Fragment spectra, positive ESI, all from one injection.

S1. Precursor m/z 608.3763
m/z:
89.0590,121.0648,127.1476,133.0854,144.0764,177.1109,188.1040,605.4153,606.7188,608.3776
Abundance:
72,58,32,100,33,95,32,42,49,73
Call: By mass alone: 144.0764 C5H10N3O2+, 133.0854 C6H13O3+, 127.1476 C9H19+, 121.0648 C8H9O+, 89.0590 C4H9O2+. Retention 6.2 min.

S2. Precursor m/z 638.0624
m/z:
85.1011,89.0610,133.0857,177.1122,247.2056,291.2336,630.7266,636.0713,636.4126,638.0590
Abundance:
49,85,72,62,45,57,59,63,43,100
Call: By mass alone: 133.0857 C6H13O3+, 85.1011 C6H13+. Retention 6.2 min.

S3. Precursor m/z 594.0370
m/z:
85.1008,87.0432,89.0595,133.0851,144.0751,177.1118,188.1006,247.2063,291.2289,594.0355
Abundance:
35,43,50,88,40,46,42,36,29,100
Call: By mass alone: 89.0595 C4H9O2+, 87.0432 C4H7O2+, 85.1008 C6H13+. Retention 6.2 min.

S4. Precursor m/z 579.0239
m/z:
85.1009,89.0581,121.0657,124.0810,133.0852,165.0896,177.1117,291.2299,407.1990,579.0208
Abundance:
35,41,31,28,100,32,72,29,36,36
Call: By mass alone: 85.1009 C6H13+. Retention 6.2 min.

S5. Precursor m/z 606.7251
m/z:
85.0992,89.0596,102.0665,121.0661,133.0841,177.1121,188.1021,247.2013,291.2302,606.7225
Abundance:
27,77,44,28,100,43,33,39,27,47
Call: By mass alone: 89.0596 C4H9O2+. Retention 6.2 min.

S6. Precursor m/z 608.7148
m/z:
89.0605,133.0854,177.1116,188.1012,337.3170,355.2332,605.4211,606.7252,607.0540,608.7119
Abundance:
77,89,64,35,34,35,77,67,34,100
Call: By mass alone: 133.0854 C6H13O3+. Retention 6.2 min.

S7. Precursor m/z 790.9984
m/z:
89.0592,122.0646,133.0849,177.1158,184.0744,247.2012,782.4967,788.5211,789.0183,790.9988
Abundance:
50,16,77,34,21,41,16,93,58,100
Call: By mass alone: 89.0592 C4H9O2+. Retention 6.2 min.

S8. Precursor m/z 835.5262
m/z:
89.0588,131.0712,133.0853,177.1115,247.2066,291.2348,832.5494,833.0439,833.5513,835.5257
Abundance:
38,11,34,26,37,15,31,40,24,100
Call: By mass alone: 89.0588 C4H9O2+. Retention 6.3 min.

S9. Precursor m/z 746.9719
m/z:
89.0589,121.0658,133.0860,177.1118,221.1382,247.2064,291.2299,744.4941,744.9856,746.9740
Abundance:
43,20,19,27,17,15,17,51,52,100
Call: By mass alone: 133.0860 C6H13O3+, 89.0589 C4H9O2+. Retention 6.3 min.

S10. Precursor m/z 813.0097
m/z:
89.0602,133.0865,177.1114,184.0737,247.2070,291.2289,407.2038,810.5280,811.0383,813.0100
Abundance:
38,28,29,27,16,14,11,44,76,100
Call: By mass alone: 89.0602 C4H9O2+. Retention 6.3 min.

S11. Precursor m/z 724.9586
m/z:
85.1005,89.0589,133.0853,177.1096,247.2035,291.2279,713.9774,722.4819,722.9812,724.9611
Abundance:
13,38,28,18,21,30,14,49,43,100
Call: By mass alone: 89.0589 C4H9O2+, 85.1005 C6H13+. Retention 6.3 min.

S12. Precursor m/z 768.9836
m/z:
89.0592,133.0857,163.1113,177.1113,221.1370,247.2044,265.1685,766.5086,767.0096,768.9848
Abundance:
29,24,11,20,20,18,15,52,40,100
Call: By mass alone: 163.1113 C11H15O+, 133.0857 C6H13O3+, 89.0592 C4H9O2+. Retention 6.3 min.

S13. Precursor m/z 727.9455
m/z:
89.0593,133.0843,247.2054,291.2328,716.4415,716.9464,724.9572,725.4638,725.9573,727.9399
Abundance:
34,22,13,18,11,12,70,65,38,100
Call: By mass alone: 89.0593 C4H9O2+. Retention 6.3 min.

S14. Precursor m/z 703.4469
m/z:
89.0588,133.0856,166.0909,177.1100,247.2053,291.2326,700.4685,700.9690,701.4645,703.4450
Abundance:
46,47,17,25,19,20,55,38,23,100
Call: By mass alone: 133.0856 C6H13O3+, 89.0588 C4H9O2+. Retention 6.3 min.

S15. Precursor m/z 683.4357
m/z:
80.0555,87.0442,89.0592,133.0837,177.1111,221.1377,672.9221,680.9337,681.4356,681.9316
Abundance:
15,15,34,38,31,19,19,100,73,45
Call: Ion formula probably C35H64NaO11+. A better scan would help confirm this. Retention 6.3 min.

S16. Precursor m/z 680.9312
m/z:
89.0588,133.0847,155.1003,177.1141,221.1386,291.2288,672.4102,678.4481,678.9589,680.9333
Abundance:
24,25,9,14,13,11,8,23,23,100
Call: By mass alone: 89.0588 C4H9O2+. Retention 6.3 min.

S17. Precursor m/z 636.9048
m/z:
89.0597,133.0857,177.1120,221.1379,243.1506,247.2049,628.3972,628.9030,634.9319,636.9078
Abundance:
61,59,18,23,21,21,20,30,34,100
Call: By mass alone: 133.0857 C6H13O3+, 89.0597 C4H9O2+. Retention 6.3 min.

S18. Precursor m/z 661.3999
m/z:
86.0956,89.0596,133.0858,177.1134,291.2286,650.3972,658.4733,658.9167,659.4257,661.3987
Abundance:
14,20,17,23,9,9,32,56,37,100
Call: By mass alone: 133.0858 C6H13O3+, 89.0596 C4H9O2+, 86.0956 C5H12N+. Retention 6.3 min.

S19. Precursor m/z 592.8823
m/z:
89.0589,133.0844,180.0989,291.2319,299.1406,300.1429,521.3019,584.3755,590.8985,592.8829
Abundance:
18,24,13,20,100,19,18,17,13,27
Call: By mass alone: 89.0589 C4H9O2+. Retention 6.3 min.

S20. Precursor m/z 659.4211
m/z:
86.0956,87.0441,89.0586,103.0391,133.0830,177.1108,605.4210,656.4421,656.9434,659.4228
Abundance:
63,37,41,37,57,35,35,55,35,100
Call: By mass alone: 103.0391 C4H7O3+, 87.0441 C4H7O2+, 86.0956 C5H12N+. Retention 6.3 min.

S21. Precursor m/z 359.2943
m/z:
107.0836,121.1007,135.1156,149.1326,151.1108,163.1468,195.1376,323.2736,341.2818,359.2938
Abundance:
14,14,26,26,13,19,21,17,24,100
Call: [M+H-H2O]+ of C24H40O3; best candidate, uncertain: Lithocholic acid, CC(CCC(=O)O)C1CCC2C3CCC4CC(O)CCC4(C)C3CCC12C. Class: Steroids and steroid derivatives. Retention 6.4 min.
Candidates for C24H40O3 [M+H-H2O]+, with the chance of each: Lithocholic acid, CC(CCC(=O)O)C1CCC2C3CCC4CC(O)CCC4(C)C3CCC12C: 52%; CC(CCC(=O)O)C1CCC2C3CCC4(O)CCCCC4(C)C3CCC12C: 4%; CC(CCC(=O)O)C1CCC2C3CCC4CCCC(O)C4(C)C3CCC12C: 4%; not listed: 40%
Fragment ions: m/z 121.1007 C9H13+; m/z 135.1156 C10H15+; m/z 149.1326 C11H17+; m/z 151.1108 C10H15O+; m/z 163.1468 C12H19+; m/z 195.1376 C12H19O2+; m/z 323.2736 C24H35+ (loss of 2 H2O); m/z 341.2818 C24H37O+ (loss of H2O); m/z 359.2938 C24H39O2+ (precursor)

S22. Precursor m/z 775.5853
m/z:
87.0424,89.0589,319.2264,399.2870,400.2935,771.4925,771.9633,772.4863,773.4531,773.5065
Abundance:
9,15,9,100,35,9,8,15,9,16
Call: Ion formula probably C48H80NaO6+. Retention 6.4 min.
Fragment ions: m/z 319.2264 C20H31O3+; m/z 400.2935 C24H41NaO3+•

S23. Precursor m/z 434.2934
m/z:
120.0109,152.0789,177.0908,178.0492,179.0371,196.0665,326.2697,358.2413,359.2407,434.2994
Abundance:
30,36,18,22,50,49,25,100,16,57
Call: No annotation. Retention 6.4 min.

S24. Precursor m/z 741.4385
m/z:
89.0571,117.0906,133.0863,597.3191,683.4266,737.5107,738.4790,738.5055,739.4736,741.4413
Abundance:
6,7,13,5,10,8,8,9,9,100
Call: By mass alone: 133.0863 C6H13O3+, 117.0906 C6H13O2+. Retention 6.4 min.

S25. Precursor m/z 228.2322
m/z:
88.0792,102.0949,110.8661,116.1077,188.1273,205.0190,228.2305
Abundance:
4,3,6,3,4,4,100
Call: Ion formula probably C14H30NO+. Retention 6.4 min.

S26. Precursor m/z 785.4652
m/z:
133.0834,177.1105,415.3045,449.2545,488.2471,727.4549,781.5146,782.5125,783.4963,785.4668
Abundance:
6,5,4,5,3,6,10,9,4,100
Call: Unknown. Retention 6.4 min.

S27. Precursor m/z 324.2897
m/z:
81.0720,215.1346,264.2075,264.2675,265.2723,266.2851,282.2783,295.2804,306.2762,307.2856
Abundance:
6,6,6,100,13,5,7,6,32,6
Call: The ion is C20H38NO2+. A better scan would help confirm this. Retention 6.4 min.
Fragment ions: m/z 264.2675 C18H34N+ (loss of C2H4O2); m/z 282.2783 C18H36NO+ (loss of C2H2O)

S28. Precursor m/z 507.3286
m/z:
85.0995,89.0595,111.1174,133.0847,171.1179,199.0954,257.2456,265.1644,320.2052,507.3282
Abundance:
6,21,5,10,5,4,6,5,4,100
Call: Ion formula probably C27H48NaO7+. Another ion of the same compound would help confirm this. Retention 6.5 min.

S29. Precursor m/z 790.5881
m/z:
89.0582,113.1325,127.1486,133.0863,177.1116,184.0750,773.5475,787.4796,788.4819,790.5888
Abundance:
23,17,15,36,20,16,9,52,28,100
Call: By mass alone: 113.1325 C8H17+. Retention 6.5 min.

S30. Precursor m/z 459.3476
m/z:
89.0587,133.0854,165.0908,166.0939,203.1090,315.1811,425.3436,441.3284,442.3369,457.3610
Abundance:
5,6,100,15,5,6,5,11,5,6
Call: Likely formula C29H46O4 ([M+H]+, ion C29H47O4+). Class: Prenol lipids. A better scan would help confirm this. Retention 6.5 min.
Fragment ions: m/z 165.0908 C10H13O2+

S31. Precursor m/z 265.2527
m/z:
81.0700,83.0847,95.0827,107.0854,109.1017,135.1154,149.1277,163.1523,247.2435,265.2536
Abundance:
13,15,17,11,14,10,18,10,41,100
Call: By mass alone: 107.0854 C8H11+, 83.0847 C6H11+, 81.0700 C6H9+. Retention 6.5 min.

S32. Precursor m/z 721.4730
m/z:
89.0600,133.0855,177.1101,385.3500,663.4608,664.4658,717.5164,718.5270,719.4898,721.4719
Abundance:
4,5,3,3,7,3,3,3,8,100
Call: By mass alone: 133.0855 C6H13O3+, 89.0600 C4H9O2+. Retention 6.6 min.

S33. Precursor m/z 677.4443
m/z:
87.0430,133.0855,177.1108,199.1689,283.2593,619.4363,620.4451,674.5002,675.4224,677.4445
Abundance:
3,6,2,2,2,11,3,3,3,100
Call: Ion formula probably C33H66NaO12+. Retention 6.6 min.
Fragment ions: m/z 87.0430 C4H7O2+; m/z 133.0855 C6H13O3+; m/z 177.1108 C8H17O4+; m/z 199.1689 C12H23O2+; m/z 619.4363 C31H64NaO10+ (loss of C2H2O2); m/z 677.4445 C33H66NaO12+ (precursor)

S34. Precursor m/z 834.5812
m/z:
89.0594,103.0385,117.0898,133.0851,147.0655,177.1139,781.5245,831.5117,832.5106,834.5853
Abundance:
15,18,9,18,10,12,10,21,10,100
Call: By mass alone: 103.0385 C4H7O3+, 89.0594 C4H9O2+. Retention 6.6 min.

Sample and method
Organism: Homo sapiens
Mass spectrometer: maXis impact HD
This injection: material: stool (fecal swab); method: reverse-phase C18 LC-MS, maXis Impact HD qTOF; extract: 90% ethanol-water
Dataset: American Gut Phase 1 - Metabolomics
Repository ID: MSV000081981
